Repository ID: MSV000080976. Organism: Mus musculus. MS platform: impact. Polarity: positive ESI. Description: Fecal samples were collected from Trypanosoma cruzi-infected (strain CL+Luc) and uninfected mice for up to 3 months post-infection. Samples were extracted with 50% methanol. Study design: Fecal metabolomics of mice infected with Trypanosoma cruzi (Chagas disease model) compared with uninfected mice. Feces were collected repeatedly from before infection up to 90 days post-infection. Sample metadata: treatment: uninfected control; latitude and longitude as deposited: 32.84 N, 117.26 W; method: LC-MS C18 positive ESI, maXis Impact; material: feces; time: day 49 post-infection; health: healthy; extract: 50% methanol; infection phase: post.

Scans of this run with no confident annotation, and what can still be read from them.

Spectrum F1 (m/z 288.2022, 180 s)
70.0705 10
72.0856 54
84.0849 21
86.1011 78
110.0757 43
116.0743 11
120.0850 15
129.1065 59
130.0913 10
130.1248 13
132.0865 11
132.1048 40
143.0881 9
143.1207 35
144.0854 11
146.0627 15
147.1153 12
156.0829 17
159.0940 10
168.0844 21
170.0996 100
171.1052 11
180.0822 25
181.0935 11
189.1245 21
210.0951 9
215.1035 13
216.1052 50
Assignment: No annotation.

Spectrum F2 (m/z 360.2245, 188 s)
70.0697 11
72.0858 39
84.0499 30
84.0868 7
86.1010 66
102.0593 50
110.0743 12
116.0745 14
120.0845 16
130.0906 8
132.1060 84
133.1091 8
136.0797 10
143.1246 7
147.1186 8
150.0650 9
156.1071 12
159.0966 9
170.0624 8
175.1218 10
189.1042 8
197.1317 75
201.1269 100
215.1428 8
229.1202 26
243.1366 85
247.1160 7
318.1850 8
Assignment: No annotation.

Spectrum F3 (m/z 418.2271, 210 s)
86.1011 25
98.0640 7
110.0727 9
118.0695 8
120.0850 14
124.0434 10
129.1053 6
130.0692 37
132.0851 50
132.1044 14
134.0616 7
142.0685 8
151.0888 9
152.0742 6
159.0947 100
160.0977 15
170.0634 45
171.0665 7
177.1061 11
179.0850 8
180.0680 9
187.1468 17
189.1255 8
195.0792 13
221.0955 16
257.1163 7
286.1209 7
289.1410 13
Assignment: Unassigned.

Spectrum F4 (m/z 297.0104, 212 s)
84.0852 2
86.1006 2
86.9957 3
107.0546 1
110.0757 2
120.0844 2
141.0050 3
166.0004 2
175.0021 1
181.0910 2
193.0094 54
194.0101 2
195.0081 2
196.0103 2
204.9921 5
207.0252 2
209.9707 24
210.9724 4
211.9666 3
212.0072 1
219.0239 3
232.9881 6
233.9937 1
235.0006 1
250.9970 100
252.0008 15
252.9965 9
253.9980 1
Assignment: Probably not a sample metabolite as such: iron adduct ion, FeC8H17O6S+. Estimated probability 0.51.

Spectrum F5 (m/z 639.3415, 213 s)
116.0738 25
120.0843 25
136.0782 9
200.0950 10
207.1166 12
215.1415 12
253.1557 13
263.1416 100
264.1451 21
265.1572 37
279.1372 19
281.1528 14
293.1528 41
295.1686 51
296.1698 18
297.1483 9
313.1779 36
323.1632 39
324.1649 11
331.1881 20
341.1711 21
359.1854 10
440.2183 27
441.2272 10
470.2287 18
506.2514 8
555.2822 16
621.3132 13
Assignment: Ranked ion formulas (unconfirmed): C34H47N4O8+ (score 0.18, explains 90%).

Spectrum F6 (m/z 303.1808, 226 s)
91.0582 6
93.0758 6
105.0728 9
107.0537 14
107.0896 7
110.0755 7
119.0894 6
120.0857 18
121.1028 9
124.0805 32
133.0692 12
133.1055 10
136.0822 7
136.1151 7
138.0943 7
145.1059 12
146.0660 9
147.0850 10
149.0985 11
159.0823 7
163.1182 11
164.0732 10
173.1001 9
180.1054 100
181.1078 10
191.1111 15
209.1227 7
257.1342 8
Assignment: Not annotated.

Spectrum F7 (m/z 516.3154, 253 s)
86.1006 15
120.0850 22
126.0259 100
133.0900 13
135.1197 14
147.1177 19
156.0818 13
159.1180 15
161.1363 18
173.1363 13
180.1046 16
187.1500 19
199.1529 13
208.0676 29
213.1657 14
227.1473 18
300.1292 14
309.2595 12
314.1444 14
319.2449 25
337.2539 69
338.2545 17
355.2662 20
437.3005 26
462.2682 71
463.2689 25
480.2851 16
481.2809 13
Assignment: Losses from the precursor: H2O + NH3 to 481.2809.

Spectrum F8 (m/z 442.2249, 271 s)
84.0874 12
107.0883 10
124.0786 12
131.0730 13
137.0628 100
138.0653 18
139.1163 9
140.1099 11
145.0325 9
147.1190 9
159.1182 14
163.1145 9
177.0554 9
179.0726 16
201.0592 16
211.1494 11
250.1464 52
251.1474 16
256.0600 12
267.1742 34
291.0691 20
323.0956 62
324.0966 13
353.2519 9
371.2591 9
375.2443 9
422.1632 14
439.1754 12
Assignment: Unknown.

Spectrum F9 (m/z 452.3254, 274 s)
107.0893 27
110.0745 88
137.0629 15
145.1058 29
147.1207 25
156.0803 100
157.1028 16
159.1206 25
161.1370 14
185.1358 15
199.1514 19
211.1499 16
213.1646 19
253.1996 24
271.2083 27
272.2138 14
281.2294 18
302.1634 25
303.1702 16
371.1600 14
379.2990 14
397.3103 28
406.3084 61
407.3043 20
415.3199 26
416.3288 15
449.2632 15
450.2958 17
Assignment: Losses from the precursor: CH3NO to 407.3043.

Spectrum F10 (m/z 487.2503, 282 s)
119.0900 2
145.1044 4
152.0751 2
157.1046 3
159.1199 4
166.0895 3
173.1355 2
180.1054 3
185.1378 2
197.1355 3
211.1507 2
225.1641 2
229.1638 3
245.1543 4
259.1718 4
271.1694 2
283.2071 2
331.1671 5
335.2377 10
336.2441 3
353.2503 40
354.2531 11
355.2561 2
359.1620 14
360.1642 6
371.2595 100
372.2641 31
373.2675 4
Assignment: Ranked ion formulas (unconfirmed): C23H39N2O7S+ (score 0.08, explains 94%).

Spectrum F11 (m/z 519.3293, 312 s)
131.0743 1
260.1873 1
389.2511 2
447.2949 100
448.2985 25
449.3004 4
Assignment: Ranked ion formulas (unconfirmed): C25H47N2O9+ (score 0.19, explains 93%).

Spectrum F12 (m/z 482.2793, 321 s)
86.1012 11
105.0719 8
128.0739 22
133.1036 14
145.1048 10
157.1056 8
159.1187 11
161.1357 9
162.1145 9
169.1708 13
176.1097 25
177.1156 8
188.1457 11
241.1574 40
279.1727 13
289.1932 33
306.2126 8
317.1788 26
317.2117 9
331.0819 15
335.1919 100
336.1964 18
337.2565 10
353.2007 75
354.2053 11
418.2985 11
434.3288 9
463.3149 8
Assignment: Unassigned.

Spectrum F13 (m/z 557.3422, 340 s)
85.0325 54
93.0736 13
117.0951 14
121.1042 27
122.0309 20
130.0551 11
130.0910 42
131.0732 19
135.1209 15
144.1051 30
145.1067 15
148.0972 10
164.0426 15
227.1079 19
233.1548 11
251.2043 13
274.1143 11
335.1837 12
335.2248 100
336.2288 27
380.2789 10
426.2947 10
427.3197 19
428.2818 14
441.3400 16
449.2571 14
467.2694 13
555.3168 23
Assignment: Not annotated.

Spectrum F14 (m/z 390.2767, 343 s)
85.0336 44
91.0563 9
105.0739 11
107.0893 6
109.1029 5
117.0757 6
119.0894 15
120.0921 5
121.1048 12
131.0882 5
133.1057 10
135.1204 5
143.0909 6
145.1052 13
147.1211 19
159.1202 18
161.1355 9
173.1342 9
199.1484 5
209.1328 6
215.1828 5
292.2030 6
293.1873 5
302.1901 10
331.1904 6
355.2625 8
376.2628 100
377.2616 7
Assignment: No annotation.

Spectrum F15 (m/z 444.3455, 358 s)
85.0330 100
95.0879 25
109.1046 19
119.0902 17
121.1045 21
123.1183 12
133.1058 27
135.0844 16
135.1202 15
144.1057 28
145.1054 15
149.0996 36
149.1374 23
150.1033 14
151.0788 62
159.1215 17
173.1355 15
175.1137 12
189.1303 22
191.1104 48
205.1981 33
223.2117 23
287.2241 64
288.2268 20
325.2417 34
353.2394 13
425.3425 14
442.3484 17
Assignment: Not annotated.
